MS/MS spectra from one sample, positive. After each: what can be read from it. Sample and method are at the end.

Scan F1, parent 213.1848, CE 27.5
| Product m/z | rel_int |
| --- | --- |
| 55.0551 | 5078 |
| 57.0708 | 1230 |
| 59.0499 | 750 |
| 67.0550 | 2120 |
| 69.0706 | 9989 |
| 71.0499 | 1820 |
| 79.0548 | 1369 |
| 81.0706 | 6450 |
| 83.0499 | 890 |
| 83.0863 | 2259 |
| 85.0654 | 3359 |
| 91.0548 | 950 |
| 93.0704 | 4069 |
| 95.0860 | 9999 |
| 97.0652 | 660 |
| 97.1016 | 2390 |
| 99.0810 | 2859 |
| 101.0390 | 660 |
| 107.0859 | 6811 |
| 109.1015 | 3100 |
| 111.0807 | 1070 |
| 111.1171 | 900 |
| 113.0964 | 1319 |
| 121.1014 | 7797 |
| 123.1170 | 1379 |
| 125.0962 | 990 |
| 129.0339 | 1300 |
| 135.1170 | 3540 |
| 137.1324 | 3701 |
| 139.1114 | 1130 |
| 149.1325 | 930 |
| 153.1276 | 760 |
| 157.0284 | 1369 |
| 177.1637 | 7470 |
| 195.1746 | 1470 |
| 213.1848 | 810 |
Likely formula C13H24O2 ([M+H]+, ion C13H25O2+).
Peaks:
- 213.1848 = precursor
- 195.1746 = C13H23O+ (loss of H2O)
- 177.1637 = C13H21+ (loss of 2 H2O)
- 153.1276 = C10H17O+ (loss of C3H8O)
- 149.1325 = C11H17+ (loss of C2H8O2)
- 139.1114 = C9H15O+ (loss of C4H10O)
- 137.1324 = C10H17+ (loss of C3H8O2)
- 135.1170 = C10H15+ (loss of C3H10O2)
- 125.0962 = C8H13O+ (loss of C5H12O)
- 123.1170 = C9H15+ (loss of C4H10O2)
- 113.0964 = C7H13O+ (loss of C6H12O)
- 111.1171 = C8H15+ (loss of C5H10O2)
- 111.0807 = C7H11O+ (loss of C6H14O)
- 109.1015 = C8H13+ (loss of C5H12O2)
- 107.0859 = C8H11+ (loss of C5H14O2)
- 99.0810 = C6H11O+ (loss of C7H14O)
- 97.1016 = C7H13+ (loss of C6H12O2)
- 97.0652 = C6H9O+ (loss of C7H16O)
- 95.0860 = C7H11+ (loss of C6H14O2)
- 93.0704 = C7H9+ (loss of C6H16O2)
- 91.0548 = C7H7+ (loss of C6H18O2)
- 85.0654 = C5H9O+ (loss of C8H16O)
- 83.0863 = C6H11+ (loss of C7H14O2)
- 83.0499 = C5H7O+ (loss of C8H18O)
- 81.0706 = C6H9+ (loss of C7H16O2)
- 79.0548 = C6H7+ (loss of C7H18O2)
- 71.0499 = C4H7O+ (loss of C9H18O)
- 69.0706 = C5H9+ (loss of C8H16O2)
- 67.0550 = C5H7+ (loss of C8H18O2)
- 59.0499 = C3H7O+ (loss of C10H18O)
- 57.0708 = C4H9+ (loss of C9H16O2)
- 55.0551 = C4H7+ (loss of C9H18O2)

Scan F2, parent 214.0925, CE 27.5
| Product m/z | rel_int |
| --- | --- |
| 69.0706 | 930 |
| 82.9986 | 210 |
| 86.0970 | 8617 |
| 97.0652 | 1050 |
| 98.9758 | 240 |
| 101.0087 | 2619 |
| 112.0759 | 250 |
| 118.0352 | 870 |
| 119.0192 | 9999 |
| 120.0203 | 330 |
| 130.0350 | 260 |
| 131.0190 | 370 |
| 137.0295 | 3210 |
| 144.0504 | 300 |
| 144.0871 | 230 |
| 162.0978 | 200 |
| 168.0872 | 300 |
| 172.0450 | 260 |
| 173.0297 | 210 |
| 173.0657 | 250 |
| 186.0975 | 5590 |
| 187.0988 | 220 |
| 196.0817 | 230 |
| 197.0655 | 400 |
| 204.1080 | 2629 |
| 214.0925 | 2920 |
Precursor loses CO to 186.0975.

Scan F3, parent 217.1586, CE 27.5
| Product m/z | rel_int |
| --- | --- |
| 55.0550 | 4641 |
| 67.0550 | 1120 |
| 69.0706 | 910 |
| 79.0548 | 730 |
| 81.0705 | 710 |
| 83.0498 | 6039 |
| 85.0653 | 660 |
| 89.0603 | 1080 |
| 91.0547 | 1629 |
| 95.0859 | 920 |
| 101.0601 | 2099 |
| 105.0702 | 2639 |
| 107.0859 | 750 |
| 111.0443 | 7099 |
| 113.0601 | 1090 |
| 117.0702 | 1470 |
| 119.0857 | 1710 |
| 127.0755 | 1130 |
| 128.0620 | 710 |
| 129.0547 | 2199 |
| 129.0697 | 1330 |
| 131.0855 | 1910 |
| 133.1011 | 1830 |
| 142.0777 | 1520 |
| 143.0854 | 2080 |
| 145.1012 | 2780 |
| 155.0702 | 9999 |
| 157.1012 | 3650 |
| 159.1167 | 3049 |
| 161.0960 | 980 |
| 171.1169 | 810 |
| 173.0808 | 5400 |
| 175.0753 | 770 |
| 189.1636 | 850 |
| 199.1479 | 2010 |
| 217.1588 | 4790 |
Composition C15H21O+; not identified further.
Peaks:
- 217.1588 = precursor
- 199.1479 = C15H19+ (loss of H2O)
- 189.1636 = C14H21+ (loss of CO)
- 171.1169 = C13H15+ (loss of C2H6O)
- 161.0960 = C11H13O+ (loss of C4H8)
- 159.1167 = C12H15+ (loss of C3H6O)
- 157.1012 = C12H13+ (loss of C3H8O)
- 145.1012 = C11H13+ (loss of C4H8O)
- 143.0854 = C11H11+ (loss of C4H10O)
- 142.0777 = C11H10+•
- 133.1011 = C10H13+ (loss of C5H8O)
- 131.0855 = C10H11+ (loss of C5H10O)
- 129.0697 = C10H9+ (loss of C5H12O)
- 119.0857 = C9H11+ (loss of C6H10O)
- 117.0702 = C9H9+ (loss of C6H12O)
- 107.0859 = C8H11+ (loss of C7H10O)
- 105.0702 = C8H9+ (loss of C7H12O)
- 95.0859 = C7H11+ (loss of C8H10O)
- 91.0547 = C7H7+ (loss of C8H14O)
- 85.0653 = C5H9O+ (loss of C10H12)
- 83.0498 = C5H7O+ (loss of C10H14)
- 81.0705 = C6H9+ (loss of C9H12O)
- 79.0548 = C6H7+ (loss of C9H14O)
- 69.0706 = C5H9+ (loss of C10H12O)
- 67.0550 = C5H7+ (loss of C10H14O)
- 55.0550 = C4H7+ (loss of C11H14O)

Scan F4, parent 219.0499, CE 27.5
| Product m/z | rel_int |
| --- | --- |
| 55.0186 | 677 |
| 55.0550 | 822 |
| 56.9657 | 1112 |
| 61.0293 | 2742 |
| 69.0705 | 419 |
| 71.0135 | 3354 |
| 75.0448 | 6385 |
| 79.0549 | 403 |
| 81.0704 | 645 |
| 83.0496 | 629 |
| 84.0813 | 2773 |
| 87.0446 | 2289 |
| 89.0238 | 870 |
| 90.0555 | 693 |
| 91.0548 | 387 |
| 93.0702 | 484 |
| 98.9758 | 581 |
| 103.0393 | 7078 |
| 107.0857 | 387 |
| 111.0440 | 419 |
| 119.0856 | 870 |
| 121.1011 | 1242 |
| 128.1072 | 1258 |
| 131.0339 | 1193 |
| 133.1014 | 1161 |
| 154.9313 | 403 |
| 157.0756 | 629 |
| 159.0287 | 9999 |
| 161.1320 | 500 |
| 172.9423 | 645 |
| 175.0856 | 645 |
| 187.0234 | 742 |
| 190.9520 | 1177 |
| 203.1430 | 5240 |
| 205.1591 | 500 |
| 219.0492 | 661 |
Precursor loses C2H4O2 to 159.0287. Fragments with one fitting formula: 131.0339 C5H7O4+, 103.0393 C4H7O3+, 89.0238 C3H5O3+, 87.0446 C4H7O2+, 83.0496 C5H7O+, 81.0704 C6H9+.

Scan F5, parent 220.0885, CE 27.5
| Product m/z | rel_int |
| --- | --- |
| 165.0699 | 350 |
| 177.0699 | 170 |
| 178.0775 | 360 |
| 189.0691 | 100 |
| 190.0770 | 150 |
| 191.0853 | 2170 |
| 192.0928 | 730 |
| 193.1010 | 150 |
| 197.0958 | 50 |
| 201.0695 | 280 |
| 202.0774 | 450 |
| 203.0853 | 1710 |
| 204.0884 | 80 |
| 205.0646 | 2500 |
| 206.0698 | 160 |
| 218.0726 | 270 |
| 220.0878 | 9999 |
Precursor loses H2O to 202.0774, CO to 192.0928, C2H2O to 178.0775.

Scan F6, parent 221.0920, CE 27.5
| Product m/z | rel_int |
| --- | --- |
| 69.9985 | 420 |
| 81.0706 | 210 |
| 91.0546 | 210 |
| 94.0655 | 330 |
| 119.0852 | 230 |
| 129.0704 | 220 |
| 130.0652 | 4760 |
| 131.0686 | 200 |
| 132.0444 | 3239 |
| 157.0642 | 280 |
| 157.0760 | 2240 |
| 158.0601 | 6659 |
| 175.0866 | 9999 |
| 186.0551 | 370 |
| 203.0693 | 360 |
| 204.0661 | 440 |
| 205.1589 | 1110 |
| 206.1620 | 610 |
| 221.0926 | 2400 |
[M+H]+ of C11H12N2O3; best candidate, uncertain: Oxindolylalanine, NC(CC1C(=O)Nc2ccccc21)C(=O)O.
Candidates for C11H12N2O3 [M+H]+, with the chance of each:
- Oxindolylalanine, NC(CC1C(=O)Nc2ccccc21)C(=O)O 0.63
- O=C(O)C1CC2c3ccccc3NOC2N1 0.04
- 2-(3-amino-2-oxo-3,4-dihydro-1H-quinolin-4-yl)acetic acid, NC1C(=O)Nc2ccccc2C1CC(=O)O 0.04
- O=C(O)C1CC2(O)c3ccccc3NC2N1 0.03
- not listed 0.26
Peaks:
- 221.0926 = precursor
- 204.0661 = C11H10NO3+ (loss of NH3)
- 175.0866 = C10H11N2O+ (loss of CH2O2)
- 158.0601 = C10H8NO+ (loss of CH5NO2)
- 157.0760 = C10H9N2+ (loss of CH2O2 + H2O)
- 132.0444 = C8H6NO+ (loss of C3H7NO2)
- 130.0652 = C9H8N+ (loss of C2H5NO3)

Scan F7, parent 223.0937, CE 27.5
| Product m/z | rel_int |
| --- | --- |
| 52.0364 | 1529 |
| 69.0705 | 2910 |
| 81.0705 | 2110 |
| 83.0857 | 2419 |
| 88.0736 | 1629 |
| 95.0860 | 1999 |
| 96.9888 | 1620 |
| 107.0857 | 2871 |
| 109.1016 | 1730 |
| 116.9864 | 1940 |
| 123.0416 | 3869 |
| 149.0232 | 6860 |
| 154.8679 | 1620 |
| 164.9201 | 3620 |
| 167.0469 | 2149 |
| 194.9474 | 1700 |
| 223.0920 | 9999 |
Fragments with one fitting formula: 109.1016 C8H13+, 107.0857 C8H11+, 95.0860 C7H11+, 83.0857 C6H11+, 81.0705 C6H9+.

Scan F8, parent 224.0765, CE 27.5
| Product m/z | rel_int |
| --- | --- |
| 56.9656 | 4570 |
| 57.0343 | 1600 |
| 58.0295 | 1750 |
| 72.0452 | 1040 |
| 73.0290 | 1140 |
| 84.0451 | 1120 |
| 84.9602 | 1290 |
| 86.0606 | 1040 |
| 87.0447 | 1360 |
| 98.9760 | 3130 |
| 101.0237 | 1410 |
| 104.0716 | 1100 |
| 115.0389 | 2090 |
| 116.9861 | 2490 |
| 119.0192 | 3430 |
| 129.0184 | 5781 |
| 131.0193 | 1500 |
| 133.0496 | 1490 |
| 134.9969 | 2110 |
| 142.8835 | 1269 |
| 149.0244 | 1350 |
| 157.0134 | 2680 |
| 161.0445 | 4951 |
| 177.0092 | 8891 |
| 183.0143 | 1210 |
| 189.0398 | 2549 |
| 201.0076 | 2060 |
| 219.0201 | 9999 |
Best ion formula, uncertain: C7H14NO7+. Much of the strong signal is not assigned to this ion.

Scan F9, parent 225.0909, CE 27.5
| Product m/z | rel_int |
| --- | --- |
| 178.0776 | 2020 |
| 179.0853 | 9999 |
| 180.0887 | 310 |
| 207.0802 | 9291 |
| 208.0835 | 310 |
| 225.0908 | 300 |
[M+H]+ of C15H12O2; best candidate, uncertain: 2,3-diphenylprop-2-enoic acid, O=C(O)C(=Cc1ccccc1)c1ccccc1.
Candidates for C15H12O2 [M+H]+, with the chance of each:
- 2,3-diphenylprop-2-enoic acid, O=C(O)C(=Cc1ccccc1)c1ccccc1 0.58
- not listed 0.42
Peaks:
- 225.0908 = precursor
- 207.0802 = C15H11O+ (loss of H2O)
- 179.0853 = C14H11+ (loss of CH2O2)
- 178.0776 = C14H10+•

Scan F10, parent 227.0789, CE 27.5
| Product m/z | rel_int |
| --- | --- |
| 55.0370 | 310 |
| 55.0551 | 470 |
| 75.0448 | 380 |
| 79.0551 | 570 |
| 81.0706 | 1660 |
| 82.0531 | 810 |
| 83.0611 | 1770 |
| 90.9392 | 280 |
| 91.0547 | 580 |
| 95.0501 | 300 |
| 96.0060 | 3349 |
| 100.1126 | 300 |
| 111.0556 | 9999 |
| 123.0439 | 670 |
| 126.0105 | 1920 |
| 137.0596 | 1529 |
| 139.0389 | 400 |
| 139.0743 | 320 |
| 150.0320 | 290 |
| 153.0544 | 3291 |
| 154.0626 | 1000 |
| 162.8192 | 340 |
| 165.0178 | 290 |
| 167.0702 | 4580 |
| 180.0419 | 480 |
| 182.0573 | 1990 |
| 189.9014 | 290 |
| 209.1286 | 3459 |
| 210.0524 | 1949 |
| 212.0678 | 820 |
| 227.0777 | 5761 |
Precursor loses NH3 to 210.0524, CH3NO to 182.0573. Fragments with one fitting formula: 153.0544 C8H9O3+, 123.0439 C7H7O2+, 111.0556 C5H7N2O+, 91.0547 C7H7+.

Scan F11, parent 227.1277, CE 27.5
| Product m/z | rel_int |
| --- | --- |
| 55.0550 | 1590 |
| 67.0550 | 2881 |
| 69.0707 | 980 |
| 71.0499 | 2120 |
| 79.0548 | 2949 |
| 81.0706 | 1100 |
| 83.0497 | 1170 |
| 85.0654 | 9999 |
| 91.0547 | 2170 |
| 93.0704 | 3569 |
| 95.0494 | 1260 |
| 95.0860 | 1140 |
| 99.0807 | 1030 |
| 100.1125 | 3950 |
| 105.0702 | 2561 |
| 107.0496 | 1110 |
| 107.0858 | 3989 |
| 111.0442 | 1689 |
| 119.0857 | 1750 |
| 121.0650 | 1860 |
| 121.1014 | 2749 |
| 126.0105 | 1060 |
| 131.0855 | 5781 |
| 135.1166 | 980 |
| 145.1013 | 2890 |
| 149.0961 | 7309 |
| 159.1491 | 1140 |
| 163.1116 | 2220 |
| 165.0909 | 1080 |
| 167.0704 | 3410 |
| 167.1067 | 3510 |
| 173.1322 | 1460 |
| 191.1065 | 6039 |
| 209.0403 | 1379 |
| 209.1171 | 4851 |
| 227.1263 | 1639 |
Likely 12-hydroxyjasmonic acid, O=C(O)CC1CCC(=O)C1CC=CCCO (C12H18O4, [M+H]+). Likely class: Fatty Acyls.
Candidates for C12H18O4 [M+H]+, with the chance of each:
- 12-hydroxyjasmonic acid, O=C(O)CC1CCC(=O)C1CC=CCCO 0.86
- 5-[2-(5-acetyloxolan-2-yl)ethyl]oxolan-2-one, CC(=O)C1CCC(CCC2CCC(=O)O2)O1 0.03
- not listed 0.11
Peaks:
- 227.1263 = precursor
- 209.1171 = C12H17O3+ (loss of H2O)
- 191.1065 = C12H15O2+ (loss of 2 H2O)
- 167.1067 = C10H15O2+ (loss of C2H4O2)
- 167.0704 = C9H11O3+ (loss of C3H8O)
- 165.0909 = C10H13O2+ (loss of C2H6O2)
- 163.1116 = C11H15O+ (loss of CH2O2 + H2O)
- 149.0961 = C10H13O+ (loss of C2H6O3)
- 145.1013 = C11H13+ (loss of CH6O4)
- 135.1166 = C10H15+ (loss of C2H4O4)
- 131.0855 = C10H11+ (loss of C2H8O4)
- 121.1014 = C9H13+ (loss of C3H6O4)
- 121.0650 = C8H9O+ (loss of C4H10O3)
- 119.0857 = C9H11+ (loss of C3H8O4)
- 111.0442 = C6H7O2+ (loss of C6H12O2)
- 107.0858 = C8H11+ (loss of C4H8O4)
- 107.0496 = C7H7O+ (loss of C5H12O3)
- 105.0702 = C8H9+ (loss of C4H10O4)
- 99.0807 = C6H11O+ (loss of C6H8O3)
- 95.0860 = C7H11+ (loss of C5H8O4)
- 95.0494 = C6H7O+ (loss of C6H12O3)
- 93.0704 = C7H9+ (loss of C5H10O4)
- 91.0547 = C7H7+ (loss of C5H12O4)
- 85.0654 = C5H9O+ (loss of C7H10O3)
- 83.0497 = C5H7O+ (loss of C7H12O3)
- 81.0706 = C6H9+ (loss of C6H10O4)
- 79.0548 = C6H7+ (loss of C6H12O4)
- 71.0499 = C4H7O+ (loss of C8H12O3)
- 69.0707 = C5H9+ (loss of C7H10O4)
- 67.0550 = C5H7+ (loss of C7H12O4)
- 55.0550 = C4H7+ (loss of C8H12O4)

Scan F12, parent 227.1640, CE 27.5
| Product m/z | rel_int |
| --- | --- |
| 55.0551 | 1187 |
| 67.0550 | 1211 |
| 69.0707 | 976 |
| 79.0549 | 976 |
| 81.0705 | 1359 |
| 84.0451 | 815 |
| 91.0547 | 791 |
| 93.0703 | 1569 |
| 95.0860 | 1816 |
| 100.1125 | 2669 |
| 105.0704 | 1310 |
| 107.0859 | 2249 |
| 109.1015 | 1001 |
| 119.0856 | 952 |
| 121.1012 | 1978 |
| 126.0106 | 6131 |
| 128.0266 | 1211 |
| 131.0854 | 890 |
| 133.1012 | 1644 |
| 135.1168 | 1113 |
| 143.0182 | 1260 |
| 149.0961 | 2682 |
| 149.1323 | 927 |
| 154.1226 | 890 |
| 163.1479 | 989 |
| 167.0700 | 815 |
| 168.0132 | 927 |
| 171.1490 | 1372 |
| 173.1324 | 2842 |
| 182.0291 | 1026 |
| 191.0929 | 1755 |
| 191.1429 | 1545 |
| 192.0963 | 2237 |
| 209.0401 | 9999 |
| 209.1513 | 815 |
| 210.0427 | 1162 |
Composition C13H23O3+; not identified further.

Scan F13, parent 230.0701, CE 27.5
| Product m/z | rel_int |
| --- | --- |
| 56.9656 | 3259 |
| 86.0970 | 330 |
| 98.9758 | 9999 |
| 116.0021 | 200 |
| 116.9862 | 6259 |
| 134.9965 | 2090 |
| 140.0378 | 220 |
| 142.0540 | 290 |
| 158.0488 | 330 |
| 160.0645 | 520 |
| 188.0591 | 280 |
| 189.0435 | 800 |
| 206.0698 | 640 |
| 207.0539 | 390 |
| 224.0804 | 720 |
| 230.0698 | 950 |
Likely calcium adduct ion: CaC8H16NO4+.

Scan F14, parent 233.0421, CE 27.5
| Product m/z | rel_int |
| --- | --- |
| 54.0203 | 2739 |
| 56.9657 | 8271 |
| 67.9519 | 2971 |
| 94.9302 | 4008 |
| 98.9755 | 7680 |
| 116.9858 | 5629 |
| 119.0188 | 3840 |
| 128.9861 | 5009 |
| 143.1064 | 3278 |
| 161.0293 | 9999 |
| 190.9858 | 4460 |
Likely inorganic or metal-containing ion.

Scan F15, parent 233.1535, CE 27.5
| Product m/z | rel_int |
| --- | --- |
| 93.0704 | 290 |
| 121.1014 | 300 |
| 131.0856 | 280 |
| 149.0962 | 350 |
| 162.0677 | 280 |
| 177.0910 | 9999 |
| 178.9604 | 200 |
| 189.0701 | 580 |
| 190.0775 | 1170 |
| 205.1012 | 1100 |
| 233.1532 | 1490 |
Likely formula C15H20O2 ([M+H]+, ion C15H21O2+).
Peaks:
- 233.1532 = precursor
- 177.0910 = C11H13O2+ (loss of C4H8)

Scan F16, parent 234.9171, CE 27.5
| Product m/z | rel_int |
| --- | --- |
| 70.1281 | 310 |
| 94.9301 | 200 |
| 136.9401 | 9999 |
Likely salt cluster ion: C2H6O6PK2+.
